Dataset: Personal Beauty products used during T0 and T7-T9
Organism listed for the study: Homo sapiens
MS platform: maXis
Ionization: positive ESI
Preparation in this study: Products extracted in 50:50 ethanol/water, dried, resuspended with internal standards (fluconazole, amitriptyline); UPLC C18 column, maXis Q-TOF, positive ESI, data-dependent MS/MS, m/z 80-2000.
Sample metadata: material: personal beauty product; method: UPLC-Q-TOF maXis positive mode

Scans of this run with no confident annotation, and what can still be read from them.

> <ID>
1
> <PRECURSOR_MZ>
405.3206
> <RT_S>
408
#1 145.0494  999 C6H9O4+
#2 85.0283  723 C4H5O2+
#3 127.0373  489
#4 163.0597  346 C6H11O5+
#5 97.0281  249 C5H5O2+
#6 146.0528  197
#7 91.0399  164 C3H7O3+
#8 109.0284  115 C6H5O2+
#9 99.0440  102 C5H7O2+
#10 86.0295  66
#11 405.3211  57 precursor
#12 181.0708  53 C6H13O6+
#13 103.0388  53 C4H7O3+
#14 120.9488  42
#15 115.0378  40
#16 128.0425  38
#17 230.9324  37
#18 81.0304  37
#19 108.9569  37
#20 87.0454  36
#21 90.9329  35
#22 155.1788  35
#23 117.0530  35
#24 164.0651  33
#25 402.7636  32
#26 133.1304  30
#27 117.9115  29
#28 367.1801  29
#29 98.0313  28
#30 229.1926  28
#31 85.1014  28
#32 144.8369  27
#33 147.0513  27
#34 145.0236  26
#35 227.2285  26
#36 149.0202  25
ID: [M+H]+ of C22H44O6; a weak lead is 2-hexadecoxy-6-(hydroxymethyl)oxane-3,4,5-triol, CCCCCCCCCCCCCCCCOC1OC(CO)C(O)C(O)C1O or something close to it.
Possible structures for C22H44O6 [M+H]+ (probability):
- 2-hexadecoxy-6-(hydroxymethyl)oxane-3,4,5-triol, CCCCCCCCCCCCCCCCOC1OC(CO)C(O)C(O)C1O: 0.50
- none of these: 0.50

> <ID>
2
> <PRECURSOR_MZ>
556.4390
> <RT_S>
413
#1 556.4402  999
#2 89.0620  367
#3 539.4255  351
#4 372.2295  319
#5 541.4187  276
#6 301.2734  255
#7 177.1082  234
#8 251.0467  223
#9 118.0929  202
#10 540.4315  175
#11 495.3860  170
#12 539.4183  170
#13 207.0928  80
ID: Ion formula probably C28H62NO9+. A better scan would help confirm this.

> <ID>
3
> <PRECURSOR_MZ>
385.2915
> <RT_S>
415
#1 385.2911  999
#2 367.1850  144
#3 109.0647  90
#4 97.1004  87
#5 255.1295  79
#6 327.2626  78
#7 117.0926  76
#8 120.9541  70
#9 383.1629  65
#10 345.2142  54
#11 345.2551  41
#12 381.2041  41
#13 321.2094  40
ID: Ion formula probably C22H41O5+. A better scan would help confirm this.

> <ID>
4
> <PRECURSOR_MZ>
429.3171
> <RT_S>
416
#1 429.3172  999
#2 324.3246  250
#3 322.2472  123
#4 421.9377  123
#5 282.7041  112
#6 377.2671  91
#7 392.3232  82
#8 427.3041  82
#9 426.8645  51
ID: Ion formula probably C22H46NaO6+. This ion alone may not settle the call.

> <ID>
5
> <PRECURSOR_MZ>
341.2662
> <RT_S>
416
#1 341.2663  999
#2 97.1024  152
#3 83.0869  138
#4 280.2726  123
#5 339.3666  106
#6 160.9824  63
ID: Ion formula probably C18H38NaO4+. This ion alone may not settle the call.

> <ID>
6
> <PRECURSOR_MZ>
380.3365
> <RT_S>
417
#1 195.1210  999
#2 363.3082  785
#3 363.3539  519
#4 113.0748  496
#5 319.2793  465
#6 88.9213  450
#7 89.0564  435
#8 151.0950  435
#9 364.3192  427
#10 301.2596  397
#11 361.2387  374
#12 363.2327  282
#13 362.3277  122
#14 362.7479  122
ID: Ion formula probably C20H46NO5+.

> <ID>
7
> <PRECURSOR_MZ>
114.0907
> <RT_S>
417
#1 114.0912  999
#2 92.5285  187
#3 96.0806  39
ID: Ion formula probably C6H12NO+. A better scan would help confirm this.

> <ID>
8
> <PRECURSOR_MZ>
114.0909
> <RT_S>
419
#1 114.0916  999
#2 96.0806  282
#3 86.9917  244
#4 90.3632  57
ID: Ion formula probably C6H12NO+. A better scan would help confirm this.

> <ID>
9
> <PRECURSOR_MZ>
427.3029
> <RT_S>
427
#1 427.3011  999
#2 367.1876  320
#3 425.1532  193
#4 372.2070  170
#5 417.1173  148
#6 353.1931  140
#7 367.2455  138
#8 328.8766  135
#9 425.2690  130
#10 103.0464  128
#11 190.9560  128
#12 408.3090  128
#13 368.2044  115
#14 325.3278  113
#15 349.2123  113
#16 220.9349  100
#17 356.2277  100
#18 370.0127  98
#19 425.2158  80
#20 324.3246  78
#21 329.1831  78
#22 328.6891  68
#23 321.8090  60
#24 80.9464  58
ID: Composition C22H44NaO6+; not identified further. This ion alone may not settle the call. Some main peaks are unassigned, so the spectrum may be mixed.

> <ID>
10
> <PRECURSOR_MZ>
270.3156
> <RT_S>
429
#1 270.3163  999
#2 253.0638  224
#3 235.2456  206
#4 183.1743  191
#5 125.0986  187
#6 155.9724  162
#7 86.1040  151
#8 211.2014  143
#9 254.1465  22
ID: Ion formula probably C18H40N+.

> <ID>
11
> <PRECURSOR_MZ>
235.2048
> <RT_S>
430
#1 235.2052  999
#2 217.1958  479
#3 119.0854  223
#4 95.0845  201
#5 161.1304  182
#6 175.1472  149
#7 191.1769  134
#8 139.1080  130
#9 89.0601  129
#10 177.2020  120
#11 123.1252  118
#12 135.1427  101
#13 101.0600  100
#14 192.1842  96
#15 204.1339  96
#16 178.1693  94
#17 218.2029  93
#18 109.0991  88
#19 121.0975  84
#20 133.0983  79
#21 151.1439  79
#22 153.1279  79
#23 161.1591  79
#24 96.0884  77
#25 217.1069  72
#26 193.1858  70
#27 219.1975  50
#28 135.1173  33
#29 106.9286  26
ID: Ion formula probably C16H27O+.

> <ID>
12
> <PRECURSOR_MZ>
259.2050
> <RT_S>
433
#1 189.1266  999 C13H17O+ loss of C5H10
#2 133.1028  109
#3 161.1339  100
#4 190.1314  93
#5 156.0913  71
#6 200.1456  60
#7 241.1915  60
#8 157.0914  56
#9 147.1211  53
#10 143.0789  50
#11 188.2264  50
#12 165.1686  49
#13 191.1313  48
#14 162.1346  44
#15 160.1285  42
#16 202.2210  34
#17 195.8239  33
#18 171.1103  24
#19 190.9830  24
#20 191.0352  17
#21 171.2221  11
ID: C18H27O+; most likely C18H26O as [M+H]+. No structure assigned. A better scan would help confirm this.
Possible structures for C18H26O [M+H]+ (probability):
- Versalide, CCc1cc2c(cc1C(C)=O)C(C)(C)CCC2(C)C: 0.16
- traseolide, CC(=O)c1cc2c(cc1C)C(C)(C)C(C)C2C(C)C: 0.04
- Tonalide, CC(=O)c1cc2c(cc1C)C(C)(C)C(C)CC2(C)C: 0.04
- CC(=O)c1cc2c(cc1C)C(C)(C)CC(C)C2(C)C: 0.03
- none of these: 0.73

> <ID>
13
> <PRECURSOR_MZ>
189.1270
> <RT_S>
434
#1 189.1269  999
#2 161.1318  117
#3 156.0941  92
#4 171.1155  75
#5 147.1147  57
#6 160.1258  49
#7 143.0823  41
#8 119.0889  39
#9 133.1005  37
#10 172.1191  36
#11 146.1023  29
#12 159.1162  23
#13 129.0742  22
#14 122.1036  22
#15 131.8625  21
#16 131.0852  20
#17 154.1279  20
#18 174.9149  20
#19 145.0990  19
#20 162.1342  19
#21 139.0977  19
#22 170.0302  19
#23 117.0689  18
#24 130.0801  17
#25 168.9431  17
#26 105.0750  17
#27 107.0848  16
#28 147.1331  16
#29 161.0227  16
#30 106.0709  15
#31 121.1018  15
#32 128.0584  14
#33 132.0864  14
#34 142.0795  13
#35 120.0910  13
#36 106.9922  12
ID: Composition C13H17O+; not identified further.

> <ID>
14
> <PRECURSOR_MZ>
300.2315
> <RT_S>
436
#1 189.1271  999 C13H17O+
#2 259.2066  148 C18H27O+ loss of C2H3N
#3 190.1286  137
#4 171.1135  62
#5 161.1313  61 C12H17+
#6 147.1151  42
#7 189.1710  42
#8 160.1217  37
#9 203.1380  33
#10 119.0887  31
#11 259.2422  31
#12 191.1313  30
#13 260.2052  28
#14 277.2165  28
#15 107.0642  28
#16 133.0987  26
#17 172.1181  26
#18 173.1211  25
#19 175.1084  24
#20 245.1130  22
#21 135.0294  21
#22 283.2758  20
#23 162.0966  19
#24 241.1865  19
#25 225.1712  18
#26 242.1915  18
#27 243.2119  18
#28 174.9228  17
#29 278.0668  16
#30 162.1321  15
#31 145.0977  12
#32 190.1980  11
#33 190.7962  11
ID: Ion formula probably C20H30NO+. This ion alone may not settle the call.

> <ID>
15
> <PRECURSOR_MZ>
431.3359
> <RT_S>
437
#1 413.3260  999 C24H45O5+ loss of H2O
#2 339.2890  745 C21H39O3+ loss of C3H8O3
#3 414.3289  217
#4 340.2913  207
#5 265.2535  176 C18H33O+
#6 149.0782  147
#7 131.0688  125 C6H11O3+
#8 425.2214  118
#9 266.2575  113
#10 121.1006  88 C9H13+
#11 111.1185  78
#12 151.1488  75 C11H19+
#13 416.3374  70
#14 123.1157  65 C9H15+
#15 415.3266  65
#16 135.1139  65
#17 119.0698  58 C5H11O3+
#18 97.0998  56 C7H13+
#19 75.0439  51 C3H7O2+
#20 177.1624  51 C13H21+
#21 178.8812  44
#22 111.0874  44
#23 131.0911  44
#24 413.2562  43
#25 166.1718  42
#26 125.0953  39
#27 110.1054  39
#28 154.9362  38
#29 167.1805  38
#30 338.1446  37
#31 97.0662  36
#32 299.1825  36
#33 81.0662  36
#34 107.0849  36
#35 265.2885  36
#36 109.1012  35
ID: Ion formula probably C24H47O6+.

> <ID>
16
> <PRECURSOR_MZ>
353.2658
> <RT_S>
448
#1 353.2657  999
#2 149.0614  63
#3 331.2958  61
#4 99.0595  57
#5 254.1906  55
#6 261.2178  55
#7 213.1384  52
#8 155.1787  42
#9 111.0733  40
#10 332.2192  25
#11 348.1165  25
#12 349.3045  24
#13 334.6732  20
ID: Composition C19H38NaO4+; not identified further. This ion alone may not settle the call.
